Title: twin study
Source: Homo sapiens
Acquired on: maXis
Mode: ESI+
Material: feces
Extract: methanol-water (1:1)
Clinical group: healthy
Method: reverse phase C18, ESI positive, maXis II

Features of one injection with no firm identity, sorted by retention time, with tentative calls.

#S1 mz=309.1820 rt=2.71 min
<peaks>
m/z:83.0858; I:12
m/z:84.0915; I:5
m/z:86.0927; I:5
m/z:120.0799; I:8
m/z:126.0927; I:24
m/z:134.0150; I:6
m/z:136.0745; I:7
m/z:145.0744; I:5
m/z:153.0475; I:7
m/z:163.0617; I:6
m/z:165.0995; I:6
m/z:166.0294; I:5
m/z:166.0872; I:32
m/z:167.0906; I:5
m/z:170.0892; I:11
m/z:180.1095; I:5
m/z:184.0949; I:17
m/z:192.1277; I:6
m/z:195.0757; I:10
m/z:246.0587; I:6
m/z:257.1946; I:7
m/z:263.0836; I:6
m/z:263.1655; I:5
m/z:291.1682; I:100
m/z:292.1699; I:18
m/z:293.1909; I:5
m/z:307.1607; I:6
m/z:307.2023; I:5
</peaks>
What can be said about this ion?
Likely formula C16H24N2O4 ([M+H]+, ion C16H25N2O4+). A better scan would help confirm this.
Possible structures for C16H24N2O4 [M+H]+ (probability): C=CCC(CC=C)(C(=O)O)C(=O)NC(=O)NC1CCCCC1 0.12 | something else 0.88
Fragment ions: 291.1682: C16H23N2O3+ (H2O lost) | 195.0757: C9H11N2O3+ | 136.0745: C8H10NO+ | 120.0799: C8H10N+ | 83.0858: C6H11+

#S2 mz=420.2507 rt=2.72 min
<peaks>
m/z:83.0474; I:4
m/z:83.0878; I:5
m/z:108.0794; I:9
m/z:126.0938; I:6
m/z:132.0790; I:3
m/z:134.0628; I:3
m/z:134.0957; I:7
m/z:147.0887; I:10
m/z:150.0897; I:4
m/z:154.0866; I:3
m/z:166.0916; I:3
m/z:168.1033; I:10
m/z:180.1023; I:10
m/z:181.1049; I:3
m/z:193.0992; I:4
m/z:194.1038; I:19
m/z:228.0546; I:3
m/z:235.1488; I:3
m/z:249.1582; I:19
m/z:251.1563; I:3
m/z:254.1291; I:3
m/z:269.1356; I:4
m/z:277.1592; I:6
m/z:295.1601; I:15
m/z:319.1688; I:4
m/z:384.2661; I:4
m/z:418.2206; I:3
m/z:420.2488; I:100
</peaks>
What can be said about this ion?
Ion formula probably C22H34N3O5+. A better scan would help confirm this.
Fragment ions: 420.2488: C22H34N3O5+ precursor | 319.1688: C20H21N3O+• | 277.1592: C20H21O+ | 254.1291: C17H18O2+• | 249.1582: C14H21N2O2+ | 194.1038: C10H14N2O2+• | 180.1023: C10H14NO2+ | 154.0866: C8H12NO2+ | 134.0957: C9H12N+ | 108.0794: C7H10N+

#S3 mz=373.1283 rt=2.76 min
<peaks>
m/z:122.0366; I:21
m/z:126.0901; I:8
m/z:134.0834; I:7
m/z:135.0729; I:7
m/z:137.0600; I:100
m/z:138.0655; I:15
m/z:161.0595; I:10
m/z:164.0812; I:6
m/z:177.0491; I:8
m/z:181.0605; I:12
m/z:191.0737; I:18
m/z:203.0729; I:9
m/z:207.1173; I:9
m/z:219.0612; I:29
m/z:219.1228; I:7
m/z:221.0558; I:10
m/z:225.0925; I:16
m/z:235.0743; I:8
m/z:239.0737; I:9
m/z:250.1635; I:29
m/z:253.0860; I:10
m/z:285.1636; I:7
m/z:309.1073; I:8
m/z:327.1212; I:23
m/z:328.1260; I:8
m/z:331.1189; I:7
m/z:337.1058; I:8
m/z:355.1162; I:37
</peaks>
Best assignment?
Likely formula C20H20O7 ([M+H]+, ion C20H21O7+).
Possible structures for C20H20O7 [M+H]+ (probability): COc1cc(O)cc(C2OC(=O)C3C(c4cc(O)cc(OC)c4)OCC23)c1 0.20 | COc1cc(C2OC(=O)C3C(c4ccc(O)c(OC)c4)OCC23)ccc1O 0.17 | something else 0.63
Fragment ions: 355.1162: C20H19O6+ (H2O lost) | 337.1058: C20H17O5+ (2 H2O lost) | 327.1212: C19H19O5+ (CH2O2 lost) | 253.0860: C16H13O3+ | 235.0743: C16H11O2+ | 207.1173: C16H15+ | 161.0595: C10H9O2+ | 137.0600: C8H9O2+ | 122.0366: C7H6O2+•

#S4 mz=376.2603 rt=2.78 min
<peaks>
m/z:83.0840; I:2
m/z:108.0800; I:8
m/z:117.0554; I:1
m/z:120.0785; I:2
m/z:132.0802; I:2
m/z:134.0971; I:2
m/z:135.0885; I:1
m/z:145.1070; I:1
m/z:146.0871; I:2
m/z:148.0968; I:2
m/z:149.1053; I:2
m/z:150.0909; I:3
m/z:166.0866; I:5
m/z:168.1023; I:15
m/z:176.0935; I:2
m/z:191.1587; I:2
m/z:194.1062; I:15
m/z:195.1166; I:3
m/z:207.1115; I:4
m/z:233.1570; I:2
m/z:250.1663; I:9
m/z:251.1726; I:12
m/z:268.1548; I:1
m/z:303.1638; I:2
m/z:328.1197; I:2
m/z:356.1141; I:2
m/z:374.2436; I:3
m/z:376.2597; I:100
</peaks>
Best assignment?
Ion formula probably C21H34N3O3+. A better scan would help confirm this.
Fragment ions: 376.2597: C21H34N3O3+ precursor | 250.1663: C14H22N2O2+• | 207.1115: C11H15N2O2+ | 195.1166: C15H15+ | 176.0935: C10H12N2O+• | 168.1023: C9H14NO2+ | 166.0866: C9H12NO2+ | 150.0909: C9H12NO+ | 148.0968: C6H14NO3+ | 132.0802: C9H10N+ | 108.0800: C7H10N+

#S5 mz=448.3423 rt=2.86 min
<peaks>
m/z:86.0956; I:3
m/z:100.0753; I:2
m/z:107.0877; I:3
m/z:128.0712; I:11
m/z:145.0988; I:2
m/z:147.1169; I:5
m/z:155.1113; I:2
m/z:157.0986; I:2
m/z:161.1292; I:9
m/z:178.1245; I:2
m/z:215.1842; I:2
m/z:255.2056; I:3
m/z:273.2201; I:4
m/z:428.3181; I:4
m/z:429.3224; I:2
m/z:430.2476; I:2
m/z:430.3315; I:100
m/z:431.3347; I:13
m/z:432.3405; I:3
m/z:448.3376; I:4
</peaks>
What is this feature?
Ion formula C27H46NO4+; adduct and structure open. Likely class: Steroids and steroid derivatives. A better scan would help confirm this.
Fragment ions: 448.3376: C27H46NO4+ precursor | 430.3315: C27H44NO3+ (H2O lost) | 147.1169: C11H15+ | 128.0712: C6H10NO2+

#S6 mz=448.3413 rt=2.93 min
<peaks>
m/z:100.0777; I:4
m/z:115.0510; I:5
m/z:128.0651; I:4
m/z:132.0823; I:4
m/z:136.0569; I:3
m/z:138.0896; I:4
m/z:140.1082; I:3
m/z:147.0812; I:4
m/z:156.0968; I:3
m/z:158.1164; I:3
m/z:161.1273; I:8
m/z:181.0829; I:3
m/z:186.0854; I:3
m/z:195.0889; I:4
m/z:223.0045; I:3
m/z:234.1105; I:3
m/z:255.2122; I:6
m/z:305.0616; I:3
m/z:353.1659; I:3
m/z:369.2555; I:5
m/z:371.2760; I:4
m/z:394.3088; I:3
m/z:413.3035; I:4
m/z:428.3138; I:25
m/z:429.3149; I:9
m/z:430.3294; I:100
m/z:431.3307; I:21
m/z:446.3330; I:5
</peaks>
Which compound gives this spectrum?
Ion formula C27H46NO4+; adduct and structure open. A better scan would help confirm this.
Fragment ions: 430.3294: C27H44NO3+ (H2O lost)

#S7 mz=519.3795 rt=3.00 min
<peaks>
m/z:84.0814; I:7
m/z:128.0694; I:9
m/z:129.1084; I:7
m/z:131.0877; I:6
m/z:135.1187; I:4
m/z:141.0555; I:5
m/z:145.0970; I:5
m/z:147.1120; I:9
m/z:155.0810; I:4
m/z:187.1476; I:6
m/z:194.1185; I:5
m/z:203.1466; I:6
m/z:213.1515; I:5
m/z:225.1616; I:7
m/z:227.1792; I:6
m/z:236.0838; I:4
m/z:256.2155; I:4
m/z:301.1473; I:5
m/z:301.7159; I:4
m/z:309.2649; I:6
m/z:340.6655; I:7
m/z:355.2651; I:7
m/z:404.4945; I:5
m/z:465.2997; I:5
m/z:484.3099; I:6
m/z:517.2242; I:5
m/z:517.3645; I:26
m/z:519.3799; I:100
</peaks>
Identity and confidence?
Ion formula probably C30H51N2O5+. A better scan would help confirm this.

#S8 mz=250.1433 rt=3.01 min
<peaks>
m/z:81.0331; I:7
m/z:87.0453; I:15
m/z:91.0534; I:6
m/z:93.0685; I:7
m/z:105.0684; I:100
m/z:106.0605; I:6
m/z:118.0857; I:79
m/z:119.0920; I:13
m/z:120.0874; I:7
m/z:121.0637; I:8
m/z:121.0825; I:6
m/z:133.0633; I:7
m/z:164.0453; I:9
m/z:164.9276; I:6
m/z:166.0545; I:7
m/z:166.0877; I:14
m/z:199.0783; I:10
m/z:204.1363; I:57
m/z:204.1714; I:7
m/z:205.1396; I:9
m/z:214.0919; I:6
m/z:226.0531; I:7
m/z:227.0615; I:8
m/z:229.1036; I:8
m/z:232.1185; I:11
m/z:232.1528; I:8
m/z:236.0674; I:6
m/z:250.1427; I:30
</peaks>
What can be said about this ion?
Ion formula C14H20NO3+; adduct and structure open.

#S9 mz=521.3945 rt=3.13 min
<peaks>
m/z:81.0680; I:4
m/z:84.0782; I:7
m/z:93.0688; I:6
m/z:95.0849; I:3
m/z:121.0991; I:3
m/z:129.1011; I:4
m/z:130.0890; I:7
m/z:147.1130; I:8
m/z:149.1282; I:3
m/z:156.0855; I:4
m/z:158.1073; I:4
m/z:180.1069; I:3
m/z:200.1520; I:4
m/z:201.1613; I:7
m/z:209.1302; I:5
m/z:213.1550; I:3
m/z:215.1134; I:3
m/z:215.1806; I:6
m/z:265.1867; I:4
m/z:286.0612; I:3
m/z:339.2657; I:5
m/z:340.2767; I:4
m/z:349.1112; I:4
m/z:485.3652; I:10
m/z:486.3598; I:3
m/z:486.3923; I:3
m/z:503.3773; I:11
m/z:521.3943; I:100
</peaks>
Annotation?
Ion formula C30H53N2O5+; adduct and structure open. A better scan would help confirm this.

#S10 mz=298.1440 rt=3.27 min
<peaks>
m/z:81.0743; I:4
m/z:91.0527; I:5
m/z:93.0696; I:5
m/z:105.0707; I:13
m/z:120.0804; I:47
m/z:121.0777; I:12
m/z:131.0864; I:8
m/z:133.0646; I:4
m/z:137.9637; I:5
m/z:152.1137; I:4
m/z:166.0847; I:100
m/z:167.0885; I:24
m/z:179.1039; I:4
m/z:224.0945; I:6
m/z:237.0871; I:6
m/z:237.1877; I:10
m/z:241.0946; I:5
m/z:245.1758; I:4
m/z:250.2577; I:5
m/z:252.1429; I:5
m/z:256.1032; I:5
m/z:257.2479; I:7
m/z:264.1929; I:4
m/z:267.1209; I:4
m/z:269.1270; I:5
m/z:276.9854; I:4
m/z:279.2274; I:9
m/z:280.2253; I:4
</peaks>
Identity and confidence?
Tentatively 3-phenyl-2-(3-phenylpropanoylamino)propanoic acid, O=C(CCc1ccccc1)NC(Cc1ccccc1)C(=O)O or a related isomer (C18H19NO3, [M+H]+).
Possible structures for C18H19NO3 [M+H]+ (probability): 3-phenyl-2-(3-phenylpropanoylamino)propanoic acid, O=C(CCc1ccccc1)NC(Cc1ccccc1)C(=O)O 0.15 | something else 0.85
Fragment ions: 166.0847: C9H12NO2+ | 133.0646: C9H9O+ | 120.0804: C8H10N+ | 93.0696: C7H9+

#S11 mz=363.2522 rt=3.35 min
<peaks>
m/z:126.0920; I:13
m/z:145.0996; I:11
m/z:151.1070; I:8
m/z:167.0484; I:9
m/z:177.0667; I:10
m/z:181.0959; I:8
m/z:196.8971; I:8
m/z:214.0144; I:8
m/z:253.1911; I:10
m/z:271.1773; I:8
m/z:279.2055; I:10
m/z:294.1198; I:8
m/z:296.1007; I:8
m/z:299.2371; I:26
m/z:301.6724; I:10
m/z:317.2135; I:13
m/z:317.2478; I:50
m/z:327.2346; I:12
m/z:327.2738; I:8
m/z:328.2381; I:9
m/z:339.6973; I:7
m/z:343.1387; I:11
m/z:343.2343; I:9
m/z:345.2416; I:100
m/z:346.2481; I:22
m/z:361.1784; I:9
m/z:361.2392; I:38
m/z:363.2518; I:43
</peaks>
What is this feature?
Likely formula C22H34O4 ([M+H]+, ion C22H35O4+).
Fragment ions: 363.2518: C22H35O4+ precursor | 346.2481: C22H34O3+• | 345.2416: C22H33O3+ (H2O lost) | 317.2478: C21H33O2+ (CH2O2 lost) | 299.2371: C21H31O+ (CH2O2 + H2O lost) | 167.0484: C12H7O+

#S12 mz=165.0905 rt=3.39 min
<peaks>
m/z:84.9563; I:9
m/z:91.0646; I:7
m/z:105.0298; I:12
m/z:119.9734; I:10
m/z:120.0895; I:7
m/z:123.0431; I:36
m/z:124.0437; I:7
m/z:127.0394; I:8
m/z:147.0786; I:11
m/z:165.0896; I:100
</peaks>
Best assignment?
Likely formula C10H12O2 ([M+H]+, ion C10H13O2+).

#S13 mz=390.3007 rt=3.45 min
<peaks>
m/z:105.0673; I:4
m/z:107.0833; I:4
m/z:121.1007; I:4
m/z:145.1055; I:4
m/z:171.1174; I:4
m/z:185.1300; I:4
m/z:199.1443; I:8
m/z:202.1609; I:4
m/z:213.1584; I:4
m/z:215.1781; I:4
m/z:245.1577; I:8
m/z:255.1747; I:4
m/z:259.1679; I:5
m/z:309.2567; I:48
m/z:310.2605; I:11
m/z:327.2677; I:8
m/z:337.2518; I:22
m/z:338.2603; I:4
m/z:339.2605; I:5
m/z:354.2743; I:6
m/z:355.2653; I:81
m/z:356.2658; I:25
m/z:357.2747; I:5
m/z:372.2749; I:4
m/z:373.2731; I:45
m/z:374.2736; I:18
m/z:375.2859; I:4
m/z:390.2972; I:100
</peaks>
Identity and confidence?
Ion formula C24H40NO3+; adduct and structure open. A better scan would help confirm this.

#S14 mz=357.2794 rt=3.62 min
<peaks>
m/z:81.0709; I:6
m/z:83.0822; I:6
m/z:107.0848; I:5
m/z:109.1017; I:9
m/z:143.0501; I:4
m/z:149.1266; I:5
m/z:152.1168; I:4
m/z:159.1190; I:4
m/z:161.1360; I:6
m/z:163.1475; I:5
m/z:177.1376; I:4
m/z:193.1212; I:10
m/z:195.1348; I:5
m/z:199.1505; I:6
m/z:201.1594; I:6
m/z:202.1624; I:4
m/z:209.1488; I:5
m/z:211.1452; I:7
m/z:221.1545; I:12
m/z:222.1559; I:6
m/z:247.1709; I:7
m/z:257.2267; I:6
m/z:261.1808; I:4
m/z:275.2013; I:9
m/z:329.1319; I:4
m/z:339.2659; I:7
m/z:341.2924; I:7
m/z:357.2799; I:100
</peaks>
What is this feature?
Ion formula C24H37O2+; adduct and structure open.

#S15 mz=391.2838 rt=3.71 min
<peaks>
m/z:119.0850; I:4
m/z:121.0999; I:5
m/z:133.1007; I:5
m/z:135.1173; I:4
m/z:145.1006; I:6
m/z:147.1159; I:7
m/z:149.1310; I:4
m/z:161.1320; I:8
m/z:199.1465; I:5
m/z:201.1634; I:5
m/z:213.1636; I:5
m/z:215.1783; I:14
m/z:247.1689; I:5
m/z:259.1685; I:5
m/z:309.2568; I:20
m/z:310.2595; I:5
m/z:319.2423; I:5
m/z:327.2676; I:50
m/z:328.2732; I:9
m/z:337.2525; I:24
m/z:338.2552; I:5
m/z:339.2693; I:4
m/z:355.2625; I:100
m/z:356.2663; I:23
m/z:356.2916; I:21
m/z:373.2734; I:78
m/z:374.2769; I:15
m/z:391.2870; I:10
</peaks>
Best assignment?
Tentatively 12-Ketolithocholic acid, CC(CCC(=O)O)C1CCC2C3CCC4CC(O)CCC4(C)C3CC(=O)C12C (C24H38O4, [M+H]+). Likely class: Steroids and steroid derivatives.
Possible structures for C24H38O4 [M+H]+ (probability): 12-Ketolithocholic acid, CC(CCC(=O)O)C1CCC2C3CCC4CC(O)CCC4(C)C3CC(=O)C12C 0.58 | CC(CCC(=O)O)C1CCC2C3CCC4CCCCC4(C)C3C(=O)C(O)C12C 0.07 | 3beta-Hydroxy-11-oxo-5beta-cholan-24-oic Acid, CC(CCC(=O)O)C1CCC2C3CCC4CC(O)CCC4(C)C3C(=O)CC12C 0.04 | 3a,7k-chenodeoxy-cholic-acid, CC(CCC(=O)O)C1CCC2C3C(=O)CC4CC(O)CCC4(C)C3CCC12C 0.04 | 7beta-Hydroxy-12-oxo-5beta-cholan-24-oic Acid, CC(CCC(=O)O)C1CCC2C3C(O)CC4CCCCC4(C)C3CC(=O)C12C 0.04 | something else 0.23
Fragment ions: 391.2870: C24H39O4+ precursor | 373.2734: C24H37O3+ (H2O lost) | 355.2625: C24H35O2+ (2 H2O lost) | 337.2525: C24H33O+ (3 H2O lost) | 327.2676: C23H35O+ (CH2O2 + H2O lost) | 319.2423: C24H31+ (H8O4 lost) | 309.2568: C23H33+ (CH6O4 lost) | 259.1685: C17H23O2+ | 247.1689: C16H23O2+ | 215.1783: C16H23+ | 213.1636: C16H21+ | 201.1634: C15H21+ | 199.1465: C15H19+ | 161.1320: C12H17+ | 149.1310: C11H17+ | 147.1159: C11H15+ | 145.1006: C11H13+ | 135.1173: C10H15+ | 133.1007: C10H13+ | 121.0999: C9H13+ | 119.0850: C9H11+

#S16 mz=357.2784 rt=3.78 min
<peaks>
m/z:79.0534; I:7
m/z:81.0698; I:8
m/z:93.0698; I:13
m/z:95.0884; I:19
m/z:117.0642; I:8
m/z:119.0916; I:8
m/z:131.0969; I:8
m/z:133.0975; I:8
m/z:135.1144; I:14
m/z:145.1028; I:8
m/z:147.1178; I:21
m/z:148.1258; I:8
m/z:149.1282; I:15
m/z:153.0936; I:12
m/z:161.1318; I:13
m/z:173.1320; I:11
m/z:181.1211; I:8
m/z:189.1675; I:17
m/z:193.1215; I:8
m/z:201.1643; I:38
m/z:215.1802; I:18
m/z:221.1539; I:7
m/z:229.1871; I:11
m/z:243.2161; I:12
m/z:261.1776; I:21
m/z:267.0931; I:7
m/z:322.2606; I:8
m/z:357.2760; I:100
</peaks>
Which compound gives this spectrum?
Ion formula C24H37O2+; adduct and structure open.

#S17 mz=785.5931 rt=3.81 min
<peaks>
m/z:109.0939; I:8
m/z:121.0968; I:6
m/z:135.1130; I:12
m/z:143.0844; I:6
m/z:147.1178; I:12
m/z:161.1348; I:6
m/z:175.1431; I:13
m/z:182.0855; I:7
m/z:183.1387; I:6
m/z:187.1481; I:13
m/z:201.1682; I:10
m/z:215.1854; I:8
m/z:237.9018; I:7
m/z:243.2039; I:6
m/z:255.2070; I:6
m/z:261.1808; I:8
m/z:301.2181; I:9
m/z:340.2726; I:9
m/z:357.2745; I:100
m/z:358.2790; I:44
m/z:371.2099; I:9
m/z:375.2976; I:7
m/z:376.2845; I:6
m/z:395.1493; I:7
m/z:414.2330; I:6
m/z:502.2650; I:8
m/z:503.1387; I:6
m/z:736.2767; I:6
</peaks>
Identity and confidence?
Ion formula C48H81O8+; adduct and structure open. Much of the strong signal is not assigned to this ion.

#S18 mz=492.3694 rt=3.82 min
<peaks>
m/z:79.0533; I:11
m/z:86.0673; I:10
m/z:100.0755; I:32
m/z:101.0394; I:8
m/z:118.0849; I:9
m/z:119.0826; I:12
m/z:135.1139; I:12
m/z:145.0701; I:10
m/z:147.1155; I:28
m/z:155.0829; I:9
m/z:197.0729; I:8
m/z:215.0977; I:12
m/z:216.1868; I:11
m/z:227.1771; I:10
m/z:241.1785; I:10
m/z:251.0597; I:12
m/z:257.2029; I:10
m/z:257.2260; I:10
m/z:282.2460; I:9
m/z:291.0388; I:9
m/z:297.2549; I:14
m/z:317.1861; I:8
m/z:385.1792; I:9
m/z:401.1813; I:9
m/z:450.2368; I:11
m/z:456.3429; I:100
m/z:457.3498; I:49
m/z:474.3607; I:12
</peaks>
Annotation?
Ion formula probably C29H50NO5+. Likely class: Steroids and steroid derivatives.
Fragment ions: 456.3429: C29H46NO3+ (2 H2O lost) | 297.2549: C22H33+ | 257.2260: C19H29+ | 241.1785: C14H25O3+ | 216.1868: C16H24+• | 147.1155: C11H15+ | 118.0849: C5H12NO2+ | 100.0755: C5H10NO+ | 79.0533: C6H7+

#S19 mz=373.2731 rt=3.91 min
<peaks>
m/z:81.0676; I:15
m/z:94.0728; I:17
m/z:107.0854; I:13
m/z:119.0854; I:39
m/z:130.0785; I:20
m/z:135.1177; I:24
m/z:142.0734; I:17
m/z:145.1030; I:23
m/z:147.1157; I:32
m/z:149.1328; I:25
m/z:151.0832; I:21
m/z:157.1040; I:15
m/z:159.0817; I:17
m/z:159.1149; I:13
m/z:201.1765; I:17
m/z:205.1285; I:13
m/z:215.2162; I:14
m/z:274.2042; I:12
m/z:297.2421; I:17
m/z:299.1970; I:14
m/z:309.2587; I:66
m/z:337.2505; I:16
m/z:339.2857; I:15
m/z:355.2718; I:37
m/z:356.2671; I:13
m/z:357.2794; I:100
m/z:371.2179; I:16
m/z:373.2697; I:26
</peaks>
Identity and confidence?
Ion formula C24H37O3+; adduct and structure open.
